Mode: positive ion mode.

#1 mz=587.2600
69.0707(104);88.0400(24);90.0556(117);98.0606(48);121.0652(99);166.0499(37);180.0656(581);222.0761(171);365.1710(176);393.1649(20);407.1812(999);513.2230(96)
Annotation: Tentative formulas, best first: C30H39N2O10+ 0.28. Fragments with one fitting formula: 121.0652 C8H9O+, 90.0556 C3H8NO2+. Energy setting: 27.5.

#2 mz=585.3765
55.0551(8) C4H7+;67.0551(25) C5H7+;69.0707(14) C5H9+;79.0549(19) C6H7+;81.0706(37) C6H9+;83.0862(7) C6H11+;91.0549(16) C7H7+;93.0704(27) C7H9+;95.0861(20) C7H11+;105.0706(15) C8H9+;107.0863(18) C8H11+;109.1015(9) C8H13+;119.0861(11) C9H11+;121.1015(9) C9H13+;133.1012(9) C10H13+;135.1178(9) C10H15+;149.1327(9) C11H17+;235.1307(29) C12H20NaO3+;291.1564(22) C15H24NaO4+;317.2101(34) C18H30NaO3+;373.2362(31) C21H34NaO4+;585.3765(999) C33H54NaO7+ precursor
Annotation: Ion C33H54NaO7+, likely [M+Na]+ of C33H54O7; structure open. Energy setting: 27.5.

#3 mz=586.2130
91.0548(39);93.0705(57) C7H9+;103.0547(41) C8H7+;121.0651(999) C8H9O+
Annotation: Tentative composition C26H36NO14+. Energy setting: 27.5.

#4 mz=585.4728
55.0551(237) C4H7+;67.0551(805) C5H7+;69.0707(330) C5H9+;79.0549(322) C6H7+;81.0706(999) C6H9+;83.0862(190) C6H11+;91.0548(191) C7H7+;93.0705(406) C7H9+;95.0861(896) C7H11+;107.0860(278) C8H11+;109.1016(469) C8H13+;119.0860(191) C9H11+;121.1015(398) C9H13+;123.1171(204) C9H15+;135.1170(298) C10H15+;261.2211(174) C18H29O+;279.2320(734) C18H31O2+;297.2424(240) C18H33O3+;513.4305(254) C34H57O3+ loss of H8O4;531.4409(324) C34H59O4+ loss of 3 H2O;549.4518(360) C34H61O5+ loss of 2 H2O;567.4636(363) C34H63O6+ loss of H2O
Annotation: Tentative composition C34H65O7+. Energy setting: 27.5.

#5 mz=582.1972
53.0395(32) C4H5+;91.0549(152) C7H7+;93.0704(84) C7H9+;95.0498(246) C6H7O+;103.0547(92) C8H7+;119.0495(405) C8H7O+;121.0651(408) C8H9O+;123.0444(532) C7H7O2+;147.0442(206) C9H7O2+;162.0553(44) C9H8NO2+;165.0550(105) C9H9O3+;178.0500(47) C9H8NO3+;192.0658(76) C10H10NO3+;194.0814(290) C10H12NO3+;220.0607(65) C11H10NO4+;236.0920(50) C12H14NO4+;238.0711(84) C11H12NO5+;254.1026(42) C12H16NO5+;280.0819(164) C13H14NO6+;418.1500(129) C21H24NO8+;444.1292(128) C22H22NO9+;582.1973(999) C30H32NO11+ precursor
Annotation: Tentative composition C30H32NO11+. Energy setting: 27.5.

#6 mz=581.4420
55.0552(334) C4H7+;67.0551(578) C5H7+;69.0707(308) C5H9+;71.0500(188) C4H7O+;79.0550(558) C6H7+;81.0706(576) C6H9+;83.0863(221) C6H11+;91.0549(563) C7H7+;93.0705(503) C7H9+;95.0862(402) C7H11+;97.1018(213) C7H13+;105.0705(400) C8H9+;107.0861(455) C8H11+;109.1016(228) C8H13+;119.0860(354) C9H11+;121.1016(320) C9H13+;131.0858(256) C10H11+;133.1014(360) C10H13+;147.1172(193) C11H15+;275.2010(999) C18H27O2+;293.2115(743) C18H29O3+;311.2220(213) C18H31O4+
Annotation: Tentative composition C34H61O7+. Energy setting: 27.5.

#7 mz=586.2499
75.0449(35);85.0290(41) C4H5O2+;91.0549(128) C7H7+;93.0341(108) C6H5O+;93.0707(47) C7H9+;95.0498(48) C6H7O+;103.0547(90) C8H7+;106.0419(287) C7H6O+•;121.0652(300) C8H9O+;125.0600(89) C7H9O2+;131.0495(85) C9H7O+;134.0365(32);137.0598(181) C8H9O2+;139.0754(33);149.0599(460) C9H9O2+;153.0912(105) C9H13O2+;163.0755(128) C10H11O2+;177.0548(216) C10H9O3+;179.0706(35);181.0860(191) C10H13O3+;209.0811(999) C11H13O4+;339.1233(57)
Annotation: [M+NH4]+ of C27H36O13; a weak lead is Citrusin B, COc1cc(C(O)C(CO)Oc2c(OC)cc(C=CCO)cc2OC)ccc1OC1OC(CO)C(O)C(O)C1O or something close to it. Energy setting: 27.5.
Candidates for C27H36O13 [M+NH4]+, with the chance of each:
  Citrusin B, COc1cc(C(O)C(CO)Oc2c(OC)cc(C=CCO)cc2OC)ccc1OC1OC(CO)C(O)C(O)C1O 28%
  Guaiacylglycerol beta-sinapyl ether 7-O-glucoside, COc1cc(C(OC2OC(CO)C(O)C(O)C2O)C(CO)Oc2c(OC)cc(C=CCO)cc2OC)ccc1O 11%
  COc1cc(C(O)C(CO)Oc2c(OC)cc(C=CCOC3OC(CO)C(O)C(O)C3O)cc2OC)ccc1O 3%
  something else 58%

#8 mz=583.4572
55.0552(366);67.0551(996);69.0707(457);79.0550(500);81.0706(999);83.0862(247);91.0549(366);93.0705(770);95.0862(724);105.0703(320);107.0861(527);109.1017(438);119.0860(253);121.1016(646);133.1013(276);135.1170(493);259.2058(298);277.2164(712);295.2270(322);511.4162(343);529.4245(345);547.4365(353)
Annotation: Precursor loses 2 H2O to 547.4365. Fragments with one fitting formula: 135.1170 C10H15+, 133.1013 C10H13+, 121.1016 C9H13+, 119.0860 C9H11+, 109.1017 C8H13+, 107.0861 C8H11+, 105.0703 C8H9+, 95.0862 C7H11+, 93.0705 C7H9+, 91.0549 C7H7+, 83.0862 C6H11+, 81.0706 C6H9+. Commonly read as 91.0549 (benzyl or tropylium), though other structures fit. Energy setting: 27.5.

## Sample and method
Source given for the study: Osmanthus fragrans
Acquired on: Q Exactive
Dataset: Reference metabolome of Osmanthus fragrans, several tissues, redundant spectra removed
